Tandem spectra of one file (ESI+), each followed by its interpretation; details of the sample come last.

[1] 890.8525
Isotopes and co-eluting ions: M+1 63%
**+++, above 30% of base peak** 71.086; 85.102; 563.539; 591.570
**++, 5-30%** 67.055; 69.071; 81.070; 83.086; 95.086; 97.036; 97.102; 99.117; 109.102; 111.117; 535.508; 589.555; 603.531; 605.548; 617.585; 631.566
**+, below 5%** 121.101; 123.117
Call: Composition C57H112NO5+; not identified further. Eluted at 17.8 min. CE 30.

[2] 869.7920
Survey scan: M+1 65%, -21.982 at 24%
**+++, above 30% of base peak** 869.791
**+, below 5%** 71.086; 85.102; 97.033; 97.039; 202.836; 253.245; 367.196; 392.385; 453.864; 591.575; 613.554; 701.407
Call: Ion formula probably C55H106NaO5+. This ion alone may not settle the call. Eluted at 17.9 min. CE 30.

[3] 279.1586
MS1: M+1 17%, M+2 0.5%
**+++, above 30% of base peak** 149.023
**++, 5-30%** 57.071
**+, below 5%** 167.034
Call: Likely formula C16H22O4 ([M+H]+, ion C16H23O4+). Likely class: Benzene and substituted derivatives. Eluted at 17.9 min. CE 30.
Chance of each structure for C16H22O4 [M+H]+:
- Dibutyl phthalate, CCCCOC(=O)c1ccccc1C(=O)OCCCC, p=30%
- Diisobutyl phthalate, CC(C)COC(=O)c1ccccc1C(=O)OCC(C)C, p=11%
- something else, p=59%
Peaks:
- 149.023: C8H5O3+ (loss of C8H18O)
- 57.071: C4H9+

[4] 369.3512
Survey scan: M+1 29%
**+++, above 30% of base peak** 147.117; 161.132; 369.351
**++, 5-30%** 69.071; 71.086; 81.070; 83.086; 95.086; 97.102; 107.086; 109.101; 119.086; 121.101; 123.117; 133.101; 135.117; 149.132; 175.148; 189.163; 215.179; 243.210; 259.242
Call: [M+H-2H2O]+ of C27H48O2; a weak lead is 5-beta-cholestan-3-beta,6-beta-diol, CC(C)CCCC(C)C1CCC2C3CC(O)C4CC(O)CCC4(C)C3CCC12C or something close to it. Likely class: Steroids and steroid derivatives. Eluted at 18.0 min. CE 30.
Chance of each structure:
- Cholesterol, CC(C)CCCC(C)C1CCC2C3CC=C4CC(O)CCC4(C)C3CCC12C as [M+H-H2O]+, p=30%
- 5-beta-cholestan-3-beta,6-beta-diol, CC(C)CCCC(C)C1CCC2C3CC(O)C4CC(O)CCC4(C)C3CCC12C as [M+H-2H2O]+, p=5%
- something else, p=65%
Peaks:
- 369.351: precursor
- 259.242: C19H31+ (loss of C8H14)
- 215.179: C16H23+ (loss of C11H22)
- 189.163: C14H21+ (loss of C13H24)
- 175.148: C13H19+ (loss of C14H26)
- 161.132: C12H17+
- 149.132: C11H17+
- 147.117: C11H15+
- 135.117: C10H15+
- 133.101: C10H13+
- 123.117: C9H15+
- 121.101: C9H13+
- 119.086: C9H11+
- 109.101: C8H13+
- 107.086: C8H11+
- 97.102: C7H13+
- 95.086: C7H11+
- 83.086: C6H11+
- 81.070: C6H9+
- 71.086: C5H11+
- 69.071: C5H9+

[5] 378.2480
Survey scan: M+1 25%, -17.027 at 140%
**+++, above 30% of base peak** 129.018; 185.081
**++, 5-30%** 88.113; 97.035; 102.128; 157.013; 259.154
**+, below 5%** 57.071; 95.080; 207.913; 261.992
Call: Likely Tributyl citrate, CCCCOC(=O)CC(O)(CC(=O)OCCCC)C(=O)OCCCC or a close isomer (C18H32O7, [M+NH4]+). Likely class: Carboxylic acids and derivatives. Eluted at 17.9 min. CE 30.
Chance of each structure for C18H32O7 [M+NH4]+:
- Tributyl citrate, CCCCOC(=O)CC(O)(CC(=O)OCCCC)C(=O)OCCCC, p=40%
- tris(2-methylpropyl) 2-hydroxypropane-1,2,3-tricarboxylate, CC(C)COC(=O)CC(O)(CC(=O)OCC(C)C)C(=O)OCC(C)C, p=4%
- something else, p=56%
Peaks:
- 185.081: C9H13O4+ (loss of C9H23NO3)
- 157.013: C6H5O5+
- 129.018: C5H5O4+

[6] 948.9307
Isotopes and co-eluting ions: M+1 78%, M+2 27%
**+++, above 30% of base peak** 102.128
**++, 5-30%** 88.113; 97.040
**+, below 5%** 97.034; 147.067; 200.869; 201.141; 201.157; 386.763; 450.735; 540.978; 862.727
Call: Small ions: 102.128 C6H16N+, 88.113 C5H14N+. No formula scored well. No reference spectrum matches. Eluted at 18.0 min. CE 30.

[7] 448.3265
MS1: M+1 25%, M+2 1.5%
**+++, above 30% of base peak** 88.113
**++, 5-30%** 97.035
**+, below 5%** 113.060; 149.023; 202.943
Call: Small ions: 88.113 C5H14N+. Formula candidates: C23H46NO7+ (score 0.86, explains 78%). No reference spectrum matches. Eluted at 18.0 min. CE 30.

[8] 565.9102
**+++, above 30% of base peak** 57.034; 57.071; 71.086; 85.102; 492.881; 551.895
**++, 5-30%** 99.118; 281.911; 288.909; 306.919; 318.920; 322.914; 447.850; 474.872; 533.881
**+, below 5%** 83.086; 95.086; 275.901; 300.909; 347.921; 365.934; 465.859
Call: Likely inorganic or metal-containing ion. A better scan would help confirm this. The spectrum may be mixed. Eluted at 17.9 min. CE 30.

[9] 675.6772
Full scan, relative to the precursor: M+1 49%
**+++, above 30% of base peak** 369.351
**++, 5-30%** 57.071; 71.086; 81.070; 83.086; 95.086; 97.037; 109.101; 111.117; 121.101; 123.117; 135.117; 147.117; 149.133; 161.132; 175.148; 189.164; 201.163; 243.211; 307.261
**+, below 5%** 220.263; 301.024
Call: Small ions: 149.133 C11H17+, 123.117 C9H15+, 121.101 C9H13+, 111.117 C8H15+, 109.101 C8H13+, 95.086 C7H11+, 83.086 C6H11+, 81.070 C6H9+, 71.086 C5H11+. No formula scored well. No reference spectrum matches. Eluted at 17.9 min. CE 30.

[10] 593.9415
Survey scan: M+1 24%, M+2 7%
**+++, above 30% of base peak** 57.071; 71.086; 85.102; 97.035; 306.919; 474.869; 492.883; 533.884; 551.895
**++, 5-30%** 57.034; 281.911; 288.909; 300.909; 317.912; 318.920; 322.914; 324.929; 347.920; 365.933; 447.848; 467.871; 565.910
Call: Likely inorganic or metal-containing ion. Eluted at 17.9 min. CE 30.

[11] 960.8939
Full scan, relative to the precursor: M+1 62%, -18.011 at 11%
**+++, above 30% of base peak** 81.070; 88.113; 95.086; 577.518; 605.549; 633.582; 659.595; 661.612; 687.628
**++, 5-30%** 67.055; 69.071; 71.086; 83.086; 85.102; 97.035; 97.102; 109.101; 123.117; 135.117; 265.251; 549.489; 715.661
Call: Composition C61H118NO6+; not identified further. Likely class: Glycerolipids. Eluted at 18.0 min. CE 30.
Peaks:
- 715.661: C47H87O4+
- 633.582: C41H77O4+
- 549.489: C35H65O4+
- 135.117: C10H15+
- 123.117: C9H15+
- 109.101: C8H13+
- 97.102: C7H13+
- 95.086: C7H11+
- 85.102: C6H13+
- 83.086: C6H11+
- 81.070: C6H9+
- 71.086: C5H11+
- 69.071: C5H9+
- 67.055: C5H7+

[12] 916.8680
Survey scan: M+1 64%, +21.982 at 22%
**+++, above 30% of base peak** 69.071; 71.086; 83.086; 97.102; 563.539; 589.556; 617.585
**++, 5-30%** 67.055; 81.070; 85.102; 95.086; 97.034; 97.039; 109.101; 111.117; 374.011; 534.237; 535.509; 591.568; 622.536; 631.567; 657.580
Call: Composition C59H114NO5+; not identified further. Likely class: Glycerolipids. Eluted at 17.9 min. CE 30.
Peaks:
- 631.567: C41H75O4+
- 589.556: C39H73O3+
- 535.509: C35H67O3+
- 111.117: C8H15+
- 109.101: C8H13+
- 97.102: C7H13+
- 95.086: C7H11+
- 85.102: C6H13+
- 83.086: C6H11+
- 81.070: C6H9+
- 71.086: C5H11+
- 69.071: C5H9+
- 67.055: C5H7+

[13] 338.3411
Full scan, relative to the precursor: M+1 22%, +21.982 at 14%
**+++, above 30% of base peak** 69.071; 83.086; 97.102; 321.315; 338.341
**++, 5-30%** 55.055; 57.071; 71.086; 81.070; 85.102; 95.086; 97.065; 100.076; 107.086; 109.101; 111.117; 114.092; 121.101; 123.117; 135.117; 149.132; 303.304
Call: Likely the lipid FA 22:1 amide (C22H43NO, [M+H]+). Eluted at 17.9 min. CE 30.
Peaks:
- 338.341: precursor
- 149.132: C11H17+ (loss of C11H27NO)
- 135.117: C10H15+
- 123.117: C9H15+
- 121.101: C9H13+
- 114.092: C6H12NO+
- 111.117: C8H15+
- 109.101: C8H13+
- 107.086: C8H11+
- 100.076: C5H10NO+
- 97.102: C7H13+
- 97.065: C6H9O+
- 95.086: C7H11+
- 85.102: C6H13+
- 83.086: C6H11+
- 81.070: C6H9+
- 71.086: C5H11+
- 69.071: C5H9+
- 57.071: C4H9+
- 55.055: C4H7+

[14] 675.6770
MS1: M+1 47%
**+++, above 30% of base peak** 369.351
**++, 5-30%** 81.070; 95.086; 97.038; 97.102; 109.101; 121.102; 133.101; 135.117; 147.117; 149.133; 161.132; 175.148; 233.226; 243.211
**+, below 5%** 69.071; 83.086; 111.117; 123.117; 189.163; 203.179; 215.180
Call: Small ions: 161.132 C12H17+, 149.133 C11H17+, 135.117 C10H15+, 121.102 C9H13+, 109.101 C8H13+, 97.102 C7H13+, 95.086 C7H11+, 81.070 C6H9+. No formula scored well. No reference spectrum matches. Eluted at 17.8 min. CE 30.

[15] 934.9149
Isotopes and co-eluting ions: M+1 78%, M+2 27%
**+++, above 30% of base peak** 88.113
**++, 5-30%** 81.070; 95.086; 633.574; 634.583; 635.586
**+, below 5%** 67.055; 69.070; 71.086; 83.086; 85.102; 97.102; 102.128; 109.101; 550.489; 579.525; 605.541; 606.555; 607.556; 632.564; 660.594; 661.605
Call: Small ions: 95.086 C7H11+, 88.113 C5H14N+, 81.070 C6H9+. No formula scored well. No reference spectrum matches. Eluted at 17.8 min. CE 30.

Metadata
Organism or sample type: Mus musculus
Mass spectrometer: Thermo Q Exactive Plus Orbitrap
This injection: method: positive ionization, reversed phase lipidomics; material: Neuro2A cells; time: 48 hours after transfection; strain: N2A Piezo1 knockout cell line; chromatography: Reversed phase; Agilent InfinityLab Poroshell 120 EC-C18 (100 x 3mm,2.7um)
Study: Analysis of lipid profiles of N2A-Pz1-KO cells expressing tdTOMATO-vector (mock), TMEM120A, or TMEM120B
